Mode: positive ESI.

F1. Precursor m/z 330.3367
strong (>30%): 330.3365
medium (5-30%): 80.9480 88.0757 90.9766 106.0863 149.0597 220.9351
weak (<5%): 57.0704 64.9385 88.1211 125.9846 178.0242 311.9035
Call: Composition C20H44NO2+; not identified further. This scan alone may not settle the call. Retention time: 305 s.

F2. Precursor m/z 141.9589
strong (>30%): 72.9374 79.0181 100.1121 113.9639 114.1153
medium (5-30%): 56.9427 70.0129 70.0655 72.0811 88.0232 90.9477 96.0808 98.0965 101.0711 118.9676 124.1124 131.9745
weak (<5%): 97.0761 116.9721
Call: Reads as inorganic or metal-containing ion. This scan alone may not settle the call. Retention time: 313 s.

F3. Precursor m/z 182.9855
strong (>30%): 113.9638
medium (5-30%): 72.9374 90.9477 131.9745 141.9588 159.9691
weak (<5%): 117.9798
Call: Reads as inorganic or metal-containing ion. Retention time: 324 s.

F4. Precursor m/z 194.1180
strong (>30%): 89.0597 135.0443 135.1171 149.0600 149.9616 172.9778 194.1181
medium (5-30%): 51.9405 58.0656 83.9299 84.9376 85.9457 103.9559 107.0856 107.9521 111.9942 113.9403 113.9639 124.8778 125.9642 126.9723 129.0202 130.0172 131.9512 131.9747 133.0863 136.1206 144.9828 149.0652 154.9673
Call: Best ion formula, uncertain: C11H16NO2+. This scan alone may not settle the call. Retention time: 299 s.

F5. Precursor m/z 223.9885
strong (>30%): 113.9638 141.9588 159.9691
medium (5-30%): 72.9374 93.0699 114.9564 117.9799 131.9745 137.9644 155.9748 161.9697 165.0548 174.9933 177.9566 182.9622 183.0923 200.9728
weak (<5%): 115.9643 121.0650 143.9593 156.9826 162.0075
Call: Reads as inorganic or metal-containing ion. Retention time: 319 s.

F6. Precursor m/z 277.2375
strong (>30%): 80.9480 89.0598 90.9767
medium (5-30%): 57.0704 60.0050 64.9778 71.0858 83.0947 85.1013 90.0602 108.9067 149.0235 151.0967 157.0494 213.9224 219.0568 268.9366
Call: Composition C15H33O4+; not identified further. Some main peaks are unassigned, so the spectrum may be mixed. Retention time: 302 s.

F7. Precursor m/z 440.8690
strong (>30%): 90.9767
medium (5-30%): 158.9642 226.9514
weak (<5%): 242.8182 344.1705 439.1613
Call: Reads as inorganic or metal-containing ion. Retention time: 310 s.

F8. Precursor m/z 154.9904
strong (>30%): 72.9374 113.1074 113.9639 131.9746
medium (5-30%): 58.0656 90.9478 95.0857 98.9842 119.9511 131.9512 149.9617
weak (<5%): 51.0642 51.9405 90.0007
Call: Reads as inorganic or metal-containing ion. Retention time: 315 s.

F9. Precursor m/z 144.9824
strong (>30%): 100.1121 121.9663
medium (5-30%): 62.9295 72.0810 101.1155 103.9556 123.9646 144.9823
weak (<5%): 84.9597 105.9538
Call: Reads as inorganic or metal-containing ion. This scan alone may not settle the call. Retention time: 315 s.

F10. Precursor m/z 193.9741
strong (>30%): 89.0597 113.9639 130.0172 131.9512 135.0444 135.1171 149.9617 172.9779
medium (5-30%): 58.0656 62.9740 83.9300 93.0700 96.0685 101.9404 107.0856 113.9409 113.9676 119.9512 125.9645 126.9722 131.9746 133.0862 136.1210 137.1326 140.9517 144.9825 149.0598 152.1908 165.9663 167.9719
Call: Reads as inorganic or metal-containing ion. This scan alone may not settle the call. Retention time: 309 s.

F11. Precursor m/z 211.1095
strong (>30%): 98.9842 [H4O4P+]
medium (5-30%): 72.0810 80.9481 82.9450 83.0856 [C6H11+] 88.0757 90.9766 98.0963 126.1279 139.1232 141.1389 167.1541 168.0769
weak (<5%): 57.0704 [C4H9+] 70.0655 81.0700 [C6H9+] 96.0807 124.1121
Call: [M+H]+ of C8H19O4P; a weak lead is Di-n-butyl phosphate, CCCCOP(=O)(O)OCCCC or something close to it. Class: Organic phosphoric acids and derivatives. Retention time: 316 s.
Ranked candidates for C8H19O4P [M+H]+: Di-n-butyl phosphate, CCCCOP(=O)(O)OCCCC: 41%; 2-Ethylhexyl dihydrogen phosphate, CCCCC(CC)COP(=O)(O)O: 8%; Octyl dihydrogen phosphate, CCCCCCCCOP(=O)(O)O: 6%; none of these: 45%

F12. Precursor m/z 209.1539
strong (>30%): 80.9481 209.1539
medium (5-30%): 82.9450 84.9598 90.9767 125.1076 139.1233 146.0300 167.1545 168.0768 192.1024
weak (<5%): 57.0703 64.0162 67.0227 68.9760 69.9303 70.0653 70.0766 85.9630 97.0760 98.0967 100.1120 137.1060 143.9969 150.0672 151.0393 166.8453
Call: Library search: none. Formula: undetermined. By mass alone: 167.1545 C10H19N2+, 139.1233 C8H15N2+, 100.1120 C6H14N+, 57.0703 C4H9+. Retention time: 298 s.

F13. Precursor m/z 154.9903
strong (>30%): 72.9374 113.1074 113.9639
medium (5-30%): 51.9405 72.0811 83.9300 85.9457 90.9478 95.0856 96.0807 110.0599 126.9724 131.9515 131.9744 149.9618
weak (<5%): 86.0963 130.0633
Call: Reads as inorganic or metal-containing ion. Retention time: 294 s.

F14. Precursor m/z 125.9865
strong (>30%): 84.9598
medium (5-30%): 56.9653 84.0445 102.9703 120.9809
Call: Probably not a sample metabolite as such: calcium adduct ion, CaC3H4NO2+. Retention time: 310 s.

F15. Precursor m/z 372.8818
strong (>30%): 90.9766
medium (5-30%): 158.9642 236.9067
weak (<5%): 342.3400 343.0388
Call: Reads as inorganic or metal-containing ion. Retention time: 306 s.

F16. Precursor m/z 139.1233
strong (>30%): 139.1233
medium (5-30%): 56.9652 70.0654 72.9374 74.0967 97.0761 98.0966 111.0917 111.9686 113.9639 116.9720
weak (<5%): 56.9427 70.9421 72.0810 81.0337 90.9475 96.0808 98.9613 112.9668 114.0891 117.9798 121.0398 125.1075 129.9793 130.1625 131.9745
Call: Best ion formula, uncertain: C8H15N2+. This scan alone may not settle the call. Retention time: 300 s.

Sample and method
Instrument: Q Exactive
Run type: blank
Project: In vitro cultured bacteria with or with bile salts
